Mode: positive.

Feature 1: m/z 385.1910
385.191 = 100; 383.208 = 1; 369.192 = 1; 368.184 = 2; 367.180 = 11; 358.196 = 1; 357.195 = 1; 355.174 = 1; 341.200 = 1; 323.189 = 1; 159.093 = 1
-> Tentative composition C25H25N2O2+. This scan alone may not settle the call. Elutes at 192 s.
Candidates for C25H24N2O2 [M+H]+, with the chance of each: 17% 6-[4-(acridin-9-ylamino)phenyl]hexanoic acid, O=C(O)CCCCCc1ccc(Nc2c3ccccc3nc3ccccc23)cc1; 83% other
Peaks: 385.191 = C25H25N2O2+ precursor; 367.180 = C25H23N2O+ (H2O lost); 357.195 = C24H25N2O+ (CO lost); 341.200 = C24H25N2+ (CO2 lost)

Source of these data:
Sample origin: Sarcophyton glaucum
Instrument: maXis
Study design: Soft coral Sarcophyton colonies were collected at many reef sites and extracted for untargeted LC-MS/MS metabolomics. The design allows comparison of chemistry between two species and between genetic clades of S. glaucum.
Extract: dichloromethane-methanol (1:1)
Genotype: clade F
Method: C18 reverse phase, ESI positive, maXis
Latitude and longitude as deposited: 7.27 N, 134.53 E
Material: soft coral tissue, dried
Study: Sarcophyton coral samples from Palau
Keywords: coral
